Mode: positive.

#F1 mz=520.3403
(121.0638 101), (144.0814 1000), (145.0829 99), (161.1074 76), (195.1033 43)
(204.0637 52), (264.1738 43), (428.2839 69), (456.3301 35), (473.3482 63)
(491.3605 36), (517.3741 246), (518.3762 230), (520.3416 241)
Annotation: Small ions: 161.1074 C10H13N2+. RT = 513 s

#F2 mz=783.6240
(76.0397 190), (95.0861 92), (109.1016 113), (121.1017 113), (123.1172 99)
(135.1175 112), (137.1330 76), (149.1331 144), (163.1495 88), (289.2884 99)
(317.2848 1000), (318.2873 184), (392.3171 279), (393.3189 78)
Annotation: Small ions: 149.1331 C11H17+, 137.1330 C10H17+, 135.1175 C10H15+, 123.1172 C9H15+, 121.1017 C9H13+, 109.1016 C8H13+, 95.0861 C7H11+, 76.0397 C2H6NO2+. RT = 514 s

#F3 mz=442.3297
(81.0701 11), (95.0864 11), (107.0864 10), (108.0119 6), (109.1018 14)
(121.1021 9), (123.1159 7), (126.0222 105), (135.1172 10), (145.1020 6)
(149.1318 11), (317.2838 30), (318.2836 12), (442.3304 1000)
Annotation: Small ions: 145.1020 C11H13+, 135.1172 C10H15+, 121.1021 C9H13+, 109.1018 C8H13+, 107.0864 C8H11+, 95.0864 C7H11+, 81.0701 C6H9+. RT = 517 s

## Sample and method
Mass spectrometer: maXis
Run type: standard
Method: LC-MS/MS positive mode, maXis Q-ToF
Material: synthetic N-acyl amide mixture from C22:3 fatty acid
Dataset: Synthetic mixtures of acyl amides
Keywords: acyl amides, lipid
